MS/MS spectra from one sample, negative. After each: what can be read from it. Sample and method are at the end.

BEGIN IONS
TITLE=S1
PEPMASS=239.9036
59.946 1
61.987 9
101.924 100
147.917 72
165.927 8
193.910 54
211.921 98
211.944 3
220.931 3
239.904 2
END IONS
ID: Reads as inorganic or metal-containing ion. Confidence 0.80. RT 12.3 min. CE 30.

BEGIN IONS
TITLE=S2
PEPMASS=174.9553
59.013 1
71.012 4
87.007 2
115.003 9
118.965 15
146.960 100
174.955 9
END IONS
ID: Reads as inorganic or metal-containing ion. Confidence 0.80. RT 12.3 min. CE 30.

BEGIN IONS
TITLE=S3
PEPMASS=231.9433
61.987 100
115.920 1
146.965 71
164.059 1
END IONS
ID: Reads as inorganic or metal-containing ion. Confidence 0.80. RT 12.3 min. CE 30.

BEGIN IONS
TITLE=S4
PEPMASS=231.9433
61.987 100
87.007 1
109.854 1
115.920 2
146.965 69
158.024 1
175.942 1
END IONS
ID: Reads as inorganic or metal-containing ion. Confidence 0.80. RT 12.4 min. CE 30.

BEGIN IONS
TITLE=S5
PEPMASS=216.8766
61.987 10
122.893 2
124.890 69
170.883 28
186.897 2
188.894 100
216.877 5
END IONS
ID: Reads as inorganic or metal-containing ion. Confidence 0.80. RT 12.3 min. CE 30.

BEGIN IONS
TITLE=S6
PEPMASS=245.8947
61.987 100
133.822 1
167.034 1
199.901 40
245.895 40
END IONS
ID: Reads as inorganic or metal-containing ion. A better scan would help confirm this. Confidence 0.78. RT 12.3 min. CE 30.

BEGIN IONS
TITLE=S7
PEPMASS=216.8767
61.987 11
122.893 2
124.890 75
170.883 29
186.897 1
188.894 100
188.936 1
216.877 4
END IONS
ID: Reads as inorganic or metal-containing ion. Confidence 0.80. RT 12.3 min. CE 30.

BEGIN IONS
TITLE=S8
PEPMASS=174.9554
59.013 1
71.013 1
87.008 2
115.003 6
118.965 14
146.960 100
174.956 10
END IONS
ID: Reads as inorganic or metal-containing ion. Confidence 0.80. RT 12.3 min. CE 30.

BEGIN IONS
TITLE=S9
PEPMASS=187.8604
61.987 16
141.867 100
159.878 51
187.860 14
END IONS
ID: Reads as inorganic or metal-containing ion. Confidence 0.80. RT 12.4 min. CE 30.

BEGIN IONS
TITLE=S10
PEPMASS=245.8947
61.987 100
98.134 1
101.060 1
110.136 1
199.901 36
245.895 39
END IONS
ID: Reads as inorganic or metal-containing ion. Confidence 0.65. RT 12.4 min. CE 30.

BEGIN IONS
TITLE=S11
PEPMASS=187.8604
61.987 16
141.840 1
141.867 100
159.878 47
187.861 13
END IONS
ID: Reads as inorganic or metal-containing ion. Confidence 0.80. RT 12.3 min. CE 30.

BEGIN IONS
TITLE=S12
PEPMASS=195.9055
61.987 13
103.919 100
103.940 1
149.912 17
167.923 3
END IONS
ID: Reads as inorganic or metal-containing ion. Confidence 0.80. RT 12.3 min. CE 30.

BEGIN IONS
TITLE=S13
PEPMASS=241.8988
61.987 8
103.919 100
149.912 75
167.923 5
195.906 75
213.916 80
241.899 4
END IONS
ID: Reads as inorganic or metal-containing ion. Confidence 0.80. RT 12.3 min. CE 30.

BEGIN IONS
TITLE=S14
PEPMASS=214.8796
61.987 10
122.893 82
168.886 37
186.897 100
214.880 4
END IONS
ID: Reads as inorganic or metal-containing ion. Confidence 0.80. RT 12.4 min. CE 30.

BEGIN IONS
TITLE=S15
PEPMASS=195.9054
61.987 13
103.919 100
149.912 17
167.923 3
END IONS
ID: Reads as inorganic or metal-containing ion. Confidence 0.80. RT 12.3 min. CE 30.

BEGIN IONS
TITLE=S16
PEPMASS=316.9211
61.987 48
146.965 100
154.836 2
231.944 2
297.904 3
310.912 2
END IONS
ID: Probably not a sample metabolite as such: salt cluster ion, N4O12Na3-. A better scan would help confirm this. Confidence 0.90. RT 12.4 min. CE 30.

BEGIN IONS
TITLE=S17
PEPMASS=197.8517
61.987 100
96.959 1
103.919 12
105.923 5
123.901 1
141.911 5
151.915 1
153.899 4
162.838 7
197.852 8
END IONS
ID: Reads as inorganic or metal-containing ion. Confidence 0.80. RT 12.3 min. CE 30.

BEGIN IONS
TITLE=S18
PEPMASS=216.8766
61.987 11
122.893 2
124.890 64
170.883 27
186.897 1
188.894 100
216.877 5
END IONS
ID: Reads as inorganic or metal-containing ion. Confidence 0.80. RT 12.4 min. CE 30.

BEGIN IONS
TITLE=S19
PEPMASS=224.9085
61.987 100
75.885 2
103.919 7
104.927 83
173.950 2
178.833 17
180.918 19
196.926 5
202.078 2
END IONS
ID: Reads as inorganic or metal-containing ion. Confidence 0.80. RT 12.3 min. CE 30.

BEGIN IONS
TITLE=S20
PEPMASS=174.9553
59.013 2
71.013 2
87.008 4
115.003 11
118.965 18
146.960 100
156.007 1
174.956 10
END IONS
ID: Reads as inorganic or metal-containing ion. Confidence 0.80. RT 12.4 min. CE 30.

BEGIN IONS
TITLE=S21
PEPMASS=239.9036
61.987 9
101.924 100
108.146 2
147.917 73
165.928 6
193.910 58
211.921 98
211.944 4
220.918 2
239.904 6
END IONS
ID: Reads as inorganic or metal-containing ion. Confidence 0.80. RT 12.4 min. CE 30.

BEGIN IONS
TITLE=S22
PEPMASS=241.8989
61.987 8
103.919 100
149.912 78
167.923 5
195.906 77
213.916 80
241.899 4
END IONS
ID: Reads as inorganic or metal-containing ion. Confidence 0.80. RT 12.3 min. CE 30.

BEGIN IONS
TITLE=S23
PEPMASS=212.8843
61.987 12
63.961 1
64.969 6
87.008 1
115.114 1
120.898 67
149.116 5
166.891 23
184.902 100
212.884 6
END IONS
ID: Reads as inorganic or metal-containing ion. Confidence 0.80. RT 12.3 min. CE 30.

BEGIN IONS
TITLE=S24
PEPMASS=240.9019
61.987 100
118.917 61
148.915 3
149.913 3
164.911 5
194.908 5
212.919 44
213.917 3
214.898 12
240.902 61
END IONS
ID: Reads as inorganic or metal-containing ion. Confidence 0.80. RT 12.4 min. CE 30.

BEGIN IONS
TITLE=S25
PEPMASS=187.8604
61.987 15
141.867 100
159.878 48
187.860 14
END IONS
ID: Reads as inorganic or metal-containing ion. Confidence 0.80. RT 12.3 min. CE 30.

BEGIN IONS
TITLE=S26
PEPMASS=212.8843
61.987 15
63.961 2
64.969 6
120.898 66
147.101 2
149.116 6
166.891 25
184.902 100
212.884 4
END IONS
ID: Reads as inorganic or metal-containing ion. Confidence 0.80. RT 12.4 min. CE 30.

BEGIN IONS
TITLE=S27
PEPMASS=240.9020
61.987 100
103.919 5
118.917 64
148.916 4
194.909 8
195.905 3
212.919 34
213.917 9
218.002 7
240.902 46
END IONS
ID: Reads as inorganic or metal-containing ion. Confidence 0.80. RT 12.3 min. CE 30.

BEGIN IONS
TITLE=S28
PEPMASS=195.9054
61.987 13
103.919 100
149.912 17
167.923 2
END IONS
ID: Reads as inorganic or metal-containing ion. Confidence 0.80. RT 12.4 min. CE 30.

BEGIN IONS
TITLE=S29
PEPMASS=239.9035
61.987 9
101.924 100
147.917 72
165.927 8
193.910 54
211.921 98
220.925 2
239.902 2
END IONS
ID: Reads as inorganic or metal-containing ion. Confidence 0.80. RT 12.3 min. CE 30.

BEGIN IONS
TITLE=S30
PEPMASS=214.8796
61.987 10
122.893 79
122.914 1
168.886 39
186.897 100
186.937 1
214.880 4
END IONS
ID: Reads as inorganic or metal-containing ion. Confidence 0.80. RT 12.3 min. CE 30.

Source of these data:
Organism: Arabidopsis thaliana
Acquired on: Thermo Q Exactive HF hybrid Orbitrap
Preparation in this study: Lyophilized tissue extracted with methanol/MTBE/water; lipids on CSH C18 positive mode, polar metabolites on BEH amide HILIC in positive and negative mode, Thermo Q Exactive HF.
Method: HILIC amide, negative mode
Material: plant tissue
Project: Arabidopsis Nit1 knockout metabolomics
